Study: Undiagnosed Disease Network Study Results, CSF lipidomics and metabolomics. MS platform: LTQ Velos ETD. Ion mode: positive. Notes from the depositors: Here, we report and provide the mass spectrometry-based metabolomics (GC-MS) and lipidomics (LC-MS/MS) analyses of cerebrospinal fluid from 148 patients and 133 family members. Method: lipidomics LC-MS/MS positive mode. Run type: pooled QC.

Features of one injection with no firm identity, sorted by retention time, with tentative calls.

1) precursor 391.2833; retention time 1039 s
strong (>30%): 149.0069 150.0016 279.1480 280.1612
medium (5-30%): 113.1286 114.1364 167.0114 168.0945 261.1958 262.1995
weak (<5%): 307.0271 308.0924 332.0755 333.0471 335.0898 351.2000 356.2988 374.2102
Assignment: Ion formula probably C24H39O4+. A better scan would help confirm this. Much of the strong signal is not assigned to this ion.

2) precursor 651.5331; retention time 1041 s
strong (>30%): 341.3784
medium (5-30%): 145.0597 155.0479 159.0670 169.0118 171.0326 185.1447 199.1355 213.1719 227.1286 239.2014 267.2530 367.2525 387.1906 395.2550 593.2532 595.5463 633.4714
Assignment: Composition C43H71O4+; not identified further. A better scan would help confirm this.

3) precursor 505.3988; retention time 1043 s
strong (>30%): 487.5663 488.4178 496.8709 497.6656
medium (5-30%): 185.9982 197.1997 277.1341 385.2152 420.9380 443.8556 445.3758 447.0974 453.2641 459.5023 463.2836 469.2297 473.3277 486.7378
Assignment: Ion formula probably C30H53N2O4+. A better scan would help confirm this. Much of the strong signal is not assigned to this ion.

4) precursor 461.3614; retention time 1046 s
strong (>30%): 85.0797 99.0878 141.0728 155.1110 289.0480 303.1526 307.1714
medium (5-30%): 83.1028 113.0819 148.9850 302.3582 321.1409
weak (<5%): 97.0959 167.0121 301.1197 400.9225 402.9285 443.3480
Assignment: Composition C29H49O4+; not identified further. A better scan would help confirm this. Much of the strong signal is not assigned to this ion.

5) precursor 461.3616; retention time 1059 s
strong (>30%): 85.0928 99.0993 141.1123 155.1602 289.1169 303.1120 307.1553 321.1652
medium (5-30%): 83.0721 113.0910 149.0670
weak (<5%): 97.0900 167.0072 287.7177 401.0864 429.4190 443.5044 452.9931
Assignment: Composition C29H49O4+; not identified further. A better scan would help confirm this. Much of the strong signal is not assigned to this ion.

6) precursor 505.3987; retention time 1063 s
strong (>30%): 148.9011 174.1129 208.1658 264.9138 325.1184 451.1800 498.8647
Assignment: Ion formula probably C30H53N2O4+. A better scan would help confirm this.

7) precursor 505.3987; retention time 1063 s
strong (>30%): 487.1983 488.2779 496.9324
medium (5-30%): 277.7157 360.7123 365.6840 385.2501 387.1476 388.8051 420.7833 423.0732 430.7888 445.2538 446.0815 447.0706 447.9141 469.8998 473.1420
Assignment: Ion formula probably C30H53N2O4+. A better scan would help confirm this.

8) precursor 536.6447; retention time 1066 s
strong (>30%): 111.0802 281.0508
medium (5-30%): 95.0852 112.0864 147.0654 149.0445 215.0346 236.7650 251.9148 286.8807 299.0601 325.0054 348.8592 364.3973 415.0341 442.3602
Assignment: Low-mass fragments fit 149.0445 C5H9O5+, 147.0654 C6H11O4+, 111.0802 C7H11O+, 95.0852 C7H11+. No confident formula. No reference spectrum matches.

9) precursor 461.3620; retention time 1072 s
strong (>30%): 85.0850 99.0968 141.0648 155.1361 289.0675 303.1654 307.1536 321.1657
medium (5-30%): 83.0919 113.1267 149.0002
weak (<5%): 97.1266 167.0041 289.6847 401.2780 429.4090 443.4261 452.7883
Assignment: Ion formula probably C29H49O4+. A better scan would help confirm this. Much of the strong signal is not assigned to this ion.

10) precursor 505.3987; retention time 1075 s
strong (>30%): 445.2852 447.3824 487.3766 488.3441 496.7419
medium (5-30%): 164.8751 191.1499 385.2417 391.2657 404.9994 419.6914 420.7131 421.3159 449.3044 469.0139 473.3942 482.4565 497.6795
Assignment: Ion formula probably C30H53N2O4+. A better scan would help confirm this. Much of the strong signal is not assigned to this ion.

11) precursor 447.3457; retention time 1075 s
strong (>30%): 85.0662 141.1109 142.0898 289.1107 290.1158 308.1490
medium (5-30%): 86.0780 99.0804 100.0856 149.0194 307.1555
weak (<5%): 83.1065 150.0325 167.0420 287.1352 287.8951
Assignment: Ion formula probably C28H47O4+. A better scan would help confirm this. Much of the strong signal is not assigned to this ion.

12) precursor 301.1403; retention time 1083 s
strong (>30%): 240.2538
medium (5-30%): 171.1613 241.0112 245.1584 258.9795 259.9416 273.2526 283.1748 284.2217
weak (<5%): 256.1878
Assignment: Ion formula probably C16H22NaO4+. A better scan would help confirm this.

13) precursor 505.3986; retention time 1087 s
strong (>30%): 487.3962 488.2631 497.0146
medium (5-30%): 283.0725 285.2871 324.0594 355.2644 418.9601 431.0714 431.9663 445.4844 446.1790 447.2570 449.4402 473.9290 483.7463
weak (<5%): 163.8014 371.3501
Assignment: Ion formula probably C30H53N2O4+. A better scan would help confirm this. Much of the strong signal is not assigned to this ion.

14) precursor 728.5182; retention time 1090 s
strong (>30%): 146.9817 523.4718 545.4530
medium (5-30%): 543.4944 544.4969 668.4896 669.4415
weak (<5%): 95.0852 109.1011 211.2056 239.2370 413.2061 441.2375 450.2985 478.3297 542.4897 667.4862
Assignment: Likely formula C38H76NO8P ([M+Na]+, ion C38H76NNaO8P+). Likely class: Glycerophospholipids.
Peak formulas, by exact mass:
  545.4530: C33H62NaO4+
  523.4718: C33H63O4+
  441.2375: C21H39NaO6P+
  146.9817: C2H5NaO4P+

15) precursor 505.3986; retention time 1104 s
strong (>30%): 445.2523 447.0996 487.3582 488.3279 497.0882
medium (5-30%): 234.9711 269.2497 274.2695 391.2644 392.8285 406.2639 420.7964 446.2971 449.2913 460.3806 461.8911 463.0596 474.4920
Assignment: Ion formula probably C30H53N2O4+. A better scan would help confirm this. Much of the strong signal is not assigned to this ion.

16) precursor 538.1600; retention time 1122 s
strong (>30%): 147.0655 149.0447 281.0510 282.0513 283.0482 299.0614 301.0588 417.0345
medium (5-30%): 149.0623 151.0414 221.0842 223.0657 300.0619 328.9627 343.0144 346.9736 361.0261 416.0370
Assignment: Low-mass fragments fit 149.0447 C5H9O5+, 147.0655 C6H11O4+. No confident formula. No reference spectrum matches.

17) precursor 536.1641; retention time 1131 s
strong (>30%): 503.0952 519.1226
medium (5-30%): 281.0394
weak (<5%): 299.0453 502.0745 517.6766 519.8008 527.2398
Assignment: Reads as siloxane background ion. A better scan would help confirm this.

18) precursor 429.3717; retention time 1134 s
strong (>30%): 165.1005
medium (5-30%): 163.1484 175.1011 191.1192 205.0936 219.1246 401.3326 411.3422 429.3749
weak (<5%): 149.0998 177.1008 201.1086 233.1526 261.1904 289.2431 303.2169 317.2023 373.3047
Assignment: Composition C29H49O2+; not identified further. A better scan would help confirm this. Much of the strong signal is not assigned to this ion.

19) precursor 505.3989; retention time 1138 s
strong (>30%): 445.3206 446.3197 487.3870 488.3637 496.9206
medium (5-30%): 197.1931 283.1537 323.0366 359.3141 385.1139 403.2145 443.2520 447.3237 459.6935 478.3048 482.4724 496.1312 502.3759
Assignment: Ion formula probably C30H53N2O4+. A better scan would help confirm this.

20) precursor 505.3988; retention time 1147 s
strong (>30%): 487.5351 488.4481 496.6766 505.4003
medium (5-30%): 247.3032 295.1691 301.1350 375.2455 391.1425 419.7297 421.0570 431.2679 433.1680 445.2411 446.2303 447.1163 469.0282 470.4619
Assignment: Ion formula probably C30H53N2O4+. A better scan would help confirm this. Much of the strong signal is not assigned to this ion.

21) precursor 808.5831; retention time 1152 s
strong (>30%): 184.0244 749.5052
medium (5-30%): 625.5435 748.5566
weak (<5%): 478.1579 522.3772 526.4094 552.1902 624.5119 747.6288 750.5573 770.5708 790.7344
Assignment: Probably PC 38:5, C46H82NO8P, as [M+H]+. A better scan would help confirm this.
Peak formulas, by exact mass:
  184.0244: C7H6NO5+

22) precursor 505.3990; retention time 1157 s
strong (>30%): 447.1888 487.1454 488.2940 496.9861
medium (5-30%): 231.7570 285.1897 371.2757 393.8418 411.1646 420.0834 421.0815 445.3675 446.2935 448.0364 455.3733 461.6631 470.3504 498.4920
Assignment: Ion formula probably C30H53N2O4+. A better scan would help confirm this. Much of the strong signal is not assigned to this ion.

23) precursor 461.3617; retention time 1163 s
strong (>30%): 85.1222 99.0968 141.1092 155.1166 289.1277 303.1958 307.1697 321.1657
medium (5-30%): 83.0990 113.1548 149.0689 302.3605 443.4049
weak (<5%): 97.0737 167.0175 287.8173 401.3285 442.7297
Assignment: Ion formula probably C29H49O4+. A better scan would help confirm this. Much of the strong signal is not assigned to this ion.

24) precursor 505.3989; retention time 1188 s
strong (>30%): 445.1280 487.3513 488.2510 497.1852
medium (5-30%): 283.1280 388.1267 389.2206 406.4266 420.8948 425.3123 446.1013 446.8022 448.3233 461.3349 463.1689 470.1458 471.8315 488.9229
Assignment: Ion formula probably C30H53N2O4+. A better scan would help confirm this. Much of the strong signal is not assigned to this ion.

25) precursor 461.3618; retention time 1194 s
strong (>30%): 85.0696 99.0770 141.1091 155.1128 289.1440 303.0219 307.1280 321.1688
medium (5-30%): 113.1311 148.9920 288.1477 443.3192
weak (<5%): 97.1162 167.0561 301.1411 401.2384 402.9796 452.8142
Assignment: Composition C29H49O4+; not identified further. A better scan would help confirm this. Much of the strong signal is not assigned to this ion.
